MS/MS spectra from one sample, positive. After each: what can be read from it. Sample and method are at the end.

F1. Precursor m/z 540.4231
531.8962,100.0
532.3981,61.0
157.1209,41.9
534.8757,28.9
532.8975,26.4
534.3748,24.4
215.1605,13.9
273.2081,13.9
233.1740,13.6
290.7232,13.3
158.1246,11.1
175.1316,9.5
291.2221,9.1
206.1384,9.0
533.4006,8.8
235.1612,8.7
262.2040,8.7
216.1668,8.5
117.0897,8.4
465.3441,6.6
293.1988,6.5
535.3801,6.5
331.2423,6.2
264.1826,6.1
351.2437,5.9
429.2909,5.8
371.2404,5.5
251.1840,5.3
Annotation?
Tentative composition C29H59NNaO6+. This ion alone may not settle the call. Retention time: 477 s.

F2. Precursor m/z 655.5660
339.2889,100.0 = C21H39O3+
337.2735,81.0 = C21H37O3+
601.5193,79.6
619.5272,35.6
602.5202,34.9
340.2932,21.6
338.2773,18.8
620.5326,17.6
263.2359,16.0 = C18H31O+
603.5264,8.6
637.5412,8.0 = C38H73N2O5+
341.2957,5.9
245.2265,5.5 = C18H29+
357.2991,5.0 = C21H41O4+
355.2864,4.2
621.5294,4.2
95.0844,4.0 = C7H11+
175.1320,3.9
123.1164,3.8
638.5459,3.4
107.0847,3.3
109.1002,3.2
Which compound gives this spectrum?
Tentative composition C38H75N2O6+. This spectrum alone may not be enough to confirm it. Confidence 0.69. Retention time: 518 s.

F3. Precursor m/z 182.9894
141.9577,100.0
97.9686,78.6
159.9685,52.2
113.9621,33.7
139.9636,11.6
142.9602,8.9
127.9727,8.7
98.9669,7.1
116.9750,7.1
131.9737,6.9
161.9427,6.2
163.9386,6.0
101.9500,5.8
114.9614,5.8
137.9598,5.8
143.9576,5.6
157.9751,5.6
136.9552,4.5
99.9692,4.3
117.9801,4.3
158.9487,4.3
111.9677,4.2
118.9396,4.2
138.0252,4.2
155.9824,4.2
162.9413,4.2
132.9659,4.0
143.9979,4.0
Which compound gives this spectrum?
Reads as inorganic or metal-containing ion. Confidence 0.80. Retention time: 599 s.

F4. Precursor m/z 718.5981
556.5270,100.0 = C34H70NO4+
557.5287,25.6
300.2870,22.4 = C18H38NO2+
175.1323,20.5 = C9H19O3+
282.2826,16.7
266.2819,13.9 = C18H36N+
109.1042,12.9
538.5151,12.3 = C34H68NO3+
264.2673,12.0 = C18H34N+
231.1958,10.1 = C13H27O3+
281.2425,10.1
265.2674,9.1
395.2814,9.1 = C23H39O5+
280.2618,8.5 = C18H34NO+
284.2097,8.5
715.5505,8.5
554.5277,8.2 = C38H68NO+
184.0733,7.9 = C12H10NO+
255.2957,7.9
406.8034,7.9
540.5344,7.9 = C34H70NO3+
117.0933,7.6
134.0463,7.6
256.2719,7.6
292.2207,7.6
215.1559,7.3
559.3604,7.3
678.3794,7.3
What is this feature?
Tentative composition C44H80NO6+. Confidence 0.51. Retention time: 530 s.

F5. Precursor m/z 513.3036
257.1485,100.0
129.0646,55.8 = C5H9N2O2+
111.0798,44.1 = C7H11O+
258.1495,20.2
101.0702,8.6 = C4H9N2O+
112.0851,7.7
130.0655,7.1
181.0525,6.6
147.0750,6.4 = C5H11N2O3+
279.1262,6.2 = C9H19N4O6+
423.6890,5.3
130.0492,4.8 = C5H8NO3+
98.0662,4.6
384.1512,4.6 = C15H22N5O7+
259.1350,4.4
297.1818,4.4
276.9734,4.1
161.0564,3.6
283.2590,3.6
459.4988,3.6
137.0578,3.5
239.1338,3.5
280.9715,3.5
325.0788,3.5
453.6703,3.5
143.0133,3.3
151.0390,3.3
241.1271,3.3
Identity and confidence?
Tentative composition C23H41N6O7+. This ion alone may not settle the call. Confidence 0.56. Retention time: 166 s.

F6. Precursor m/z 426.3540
426.3562,100.0 = precursor
367.2833,14.5 = C22H39O4+
368.2851,3.9
265.2521,3.2 = C18H33O+
283.2629,2.7 = C18H35O2+
175.1324,1.6 = C9H19O3+
424.3476,1.4
343.2208,1.1
109.1064,1.0
405.2509,1.0
173.0967,0.9 = C12H13O+
266.1103,0.9
369.2828,0.9
186.1238,0.9
297.2113,0.9
338.1946,0.9
125.0973,0.8 = C8H13O+
309.2182,0.8
337.2057,0.8
177.0345,0.8
207.1768,0.8
339.1286,0.8
142.9622,0.7
150.0292,0.7
223.2092,0.7
257.2440,0.7 = C16H33O2+
367.3914,0.7
144.0988,0.7
Identity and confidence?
Tentative composition C25H48NO4+. Confidence 0.63. Retention time: 371 s.

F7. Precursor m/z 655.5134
173.1524,100.0 = C10H21O2+
641.4763,77.4
231.1950,63.4 = C13H27O3+
115.1112,57.8 = C7H15O+
642.4859,35.9
117.0920,33.1 = C6H13O2+
289.2301,31.0
177.1095,28.2
133.0830,25.3
309.2216,23.9 = C22H29O+
460.2790,23.2
316.8581,19.0
459.2768,19.0
253.1436,18.3 = C14H21O4+
291.2039,17.6
358.9349,17.6
534.3679,17.6
163.0279,16.9
221.1351,16.9 = C10H21O5+
115.0724,16.2
155.1025,16.2 = C7H16NaO2+
274.1319,16.2
298.1730,16.2
314.8688,16.2
407.1728,16.2
427.2608,16.2 = C21H40NaO7+
623.4733,16.2
161.0967,15.5 = C11H13O+
Best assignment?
Tentative composition C36H72NaO8+. A better scan would help confirm this. Confidence 0.81. Retention time: 410 s.
Ranked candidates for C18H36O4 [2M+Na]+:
- 9,10-Dihydroxystearic acid, CCCCCCCCC(O)C(O)CCCCCCCC(=O)O (0.17)
- other (0.83)

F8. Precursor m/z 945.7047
173.1539,100.0 = C10H21O2+
231.1955,44.2 = C13H27O3+
289.2366,22.9 = C16H33O4+
115.1115,16.8 = C7H15O+
347.2773,10.4 = C19H39O5+
233.1740,10.2 = C12H25O4+
175.1323,10.0 = C9H19O3+
232.1979,8.6
117.0904,8.4 = C6H13O2+
174.1565,8.0
945.7107,7.3 = precursor
249.2056,4.8 = C13H29O4+
405.3197,4.5 = C22H45O6+
159.1370,4.0
291.2145,3.7
290.2386,3.6
349.2586,3.6
What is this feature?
Tentative composition C49H101O16+. Likely class: Organooxygen compounds. Confidence 0.53. Retention time: 488 s.
Ranked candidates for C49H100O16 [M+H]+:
- CCCCOC(C)COC(C)COC(C)COC(C)COC(C)COC(C)COC(C)COC(C)COC(C)COC(C)COC(C)COC(C)COC(C)COC(C)COC(C)CO (0.11)
- CCCCOCC(C)OCC(C)OCC(C)OCC(C)OCC(C)OCC(C)OCC(C)OCC(C)OCC(C)OCC(C)OCC(C)OCC(C)OCC(C)OCC(C)OCC(C)O (in silico) (0.07)
- CC(C)COC(C)COC(C)COC(C)COC(C)COC(C)COC(C)COC(C)COC(C)COC(C)COC(C)COC(C)COC(C)COC(C)COC(C)COC(C)CO (0.06)
- other (0.76)

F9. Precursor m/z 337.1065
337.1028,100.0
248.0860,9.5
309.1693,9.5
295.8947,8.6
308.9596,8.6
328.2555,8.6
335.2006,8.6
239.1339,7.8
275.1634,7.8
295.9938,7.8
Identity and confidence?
Tentative composition C18H18NaO5+. This ion alone may not settle the call. Retention time: 97 s.

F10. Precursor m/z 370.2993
370.2947,100.0 = precursor
311.2215,11.5 = C18H31O4+
368.2790,3.7
209.1887,2.7 = C14H25O+
312.2218,2.0
144.1021,1.5 = C7H14NO2+
313.2287,1.3
121.1004,1.1 = C9H13+
191.1801,1.0 = C14H23+
93.0697,0.9 = C7H9+
210.1908,0.7
227.2012,0.6 = C14H27O2+
115.0561,0.6
157.0480,0.5 = C7H9O4+
227.1317,0.5
Which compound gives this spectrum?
Tentative composition C21H40NO4+. Confidence 0.80. Retention time: 307 s.

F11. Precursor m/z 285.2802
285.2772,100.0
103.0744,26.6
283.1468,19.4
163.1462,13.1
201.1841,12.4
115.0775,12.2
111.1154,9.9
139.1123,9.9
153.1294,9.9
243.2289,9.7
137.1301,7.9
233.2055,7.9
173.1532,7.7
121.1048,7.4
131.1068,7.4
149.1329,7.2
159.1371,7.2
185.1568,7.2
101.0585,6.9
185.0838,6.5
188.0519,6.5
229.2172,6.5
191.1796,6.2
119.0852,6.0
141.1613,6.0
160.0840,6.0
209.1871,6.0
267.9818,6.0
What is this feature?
Tentative composition C18H37O2+. A better scan would help confirm this. Retention time: 133 s.

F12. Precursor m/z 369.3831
369.3834,100.0 = precursor
324.3256,16.9 = C21H42NO+
325.3300,2.8
367.1380,1.5
345.2050,1.4
183.1388,1.1
327.1980,1.1
155.0332,1.0
321.2833,1.0
351.1545,1.0
189.0948,0.9
189.1657,0.9
233.0671,0.9
355.1059,0.9
105.0354,0.8
268.2552,0.8
285.1461,0.8
297.9055,0.8
367.2011,0.8
163.0889,0.8
259.8525,0.8
346.2143,0.6
What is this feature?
Tentative composition C23H49N2O+. Confidence 0.63. Retention time: 382 s.
Ranked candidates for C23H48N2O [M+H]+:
- Stearamidopropyl dimethylamine, CCCCCCCCCCCCCCCCCC(=O)NCCCN(C)C (0.38)
- N-[3-(dimethylamino)propyl]-16-methylheptadecanamide, CC(C)CCCCCCCCCCCCCCC(=O)NCCCN(C)C (0.07)
- other (0.55)

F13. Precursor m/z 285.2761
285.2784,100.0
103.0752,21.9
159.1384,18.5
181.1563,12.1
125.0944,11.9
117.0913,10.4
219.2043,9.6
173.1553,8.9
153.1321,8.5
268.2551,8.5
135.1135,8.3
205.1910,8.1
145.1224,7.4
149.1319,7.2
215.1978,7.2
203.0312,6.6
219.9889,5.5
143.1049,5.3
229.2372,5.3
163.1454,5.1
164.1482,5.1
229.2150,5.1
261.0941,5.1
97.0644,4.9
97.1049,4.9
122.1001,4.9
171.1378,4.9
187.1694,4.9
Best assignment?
Tentative composition C18H37O2+. Retention time: 65 s.

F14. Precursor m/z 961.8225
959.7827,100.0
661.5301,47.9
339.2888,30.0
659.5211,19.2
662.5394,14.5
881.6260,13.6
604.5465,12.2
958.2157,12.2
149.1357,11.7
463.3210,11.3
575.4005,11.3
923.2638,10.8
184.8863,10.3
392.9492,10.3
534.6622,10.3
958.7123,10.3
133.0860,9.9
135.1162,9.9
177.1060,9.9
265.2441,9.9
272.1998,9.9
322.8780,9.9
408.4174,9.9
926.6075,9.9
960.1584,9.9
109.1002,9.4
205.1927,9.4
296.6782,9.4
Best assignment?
Tentative composition C61H110NaO6+. This ion alone may not settle the call. Retention time: 466 s.

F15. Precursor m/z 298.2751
257.2470,100.0 = C16H33O2+
258.2501,33.4
275.2572,32.9
239.2359,12.8 = C16H31O+
280.1168,12.8
219.2040,11.6
103.0736,9.0 = C5H11O2+
145.1241,8.7
211.0726,8.5
276.2603,8.2
259.2510,7.7
238.0805,7.0
279.1285,7.0
95.0814,5.8
150.0511,5.6
169.0852,5.6
117.0934,5.3
109.0979,5.1
167.1508,5.1
181.1639,5.1
185.1541,5.1 = C11H21O2+
209.0181,5.1
89.0611,4.8
97.1008,4.8 = C7H13+
169.0607,4.8
195.0351,4.8
261.8755,4.8
277.2672,4.8
Identity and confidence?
Tentative composition C18H36NO2+. A better scan would help confirm this. Confidence 0.73. Retention time: 78 s.

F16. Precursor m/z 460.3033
363.3098,100.0 = C20H43O5+
364.3083,38.3
380.3296,12.9
315.1814,12.5
177.1099,11.2 = C8H17O4+
257.2522,11.2
195.1207,10.8 = C8H19O5+
441.3171,10.1
141.0245,8.7
169.1955,8.0 = C12H25+
258.2399,8.0 = C15H32NO2+
457.1648,8.0
161.1121,7.7
378.3365,7.7
197.1315,7.3 = C15H17+
388.3285,7.3
115.0733,7.0 = C6H11O2+
133.0999,7.0 = C10H13+
232.1272,7.0
367.2621,7.0 = C18H40O5P+
370.1482,7.0
404.8217,7.0
165.0856,6.6
284.1433,6.6
365.3069,4.9
Identity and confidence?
Tentative composition C20H47NO8P+. This ion alone may not settle the call. Confidence 0.51. Retention time: 384 s.

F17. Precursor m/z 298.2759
257.2458,100.0 = C16H33O2+
239.2349,59.4 = C16H31O+
275.2569,19.2
240.2407,18.7
258.2515,10.6
149.1187,9.7
279.1298,9.7
276.2599,9.0
298.2790,9.0
118.1043,5.4
211.0650,5.4
258.9398,5.4
278.0698,5.4
241.1426,5.2
171.1020,5.0
103.0803,4.7
202.1851,4.7
283.2574,4.7
290.0991,4.7
123.0554,4.5
177.1007,4.5
281.1782,4.5
138.1306,4.3
197.0126,4.3
241.2396,4.3
253.2512,4.3 = C17H33O+
259.2500,3.4
Which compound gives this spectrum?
Tentative composition C18H36NO2+. A better scan would help confirm this. Confidence 0.75. Retention time: 122 s.

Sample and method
Organism: Homo sapiens
Acquired on: maXis
Run details: material: skin swab
Title: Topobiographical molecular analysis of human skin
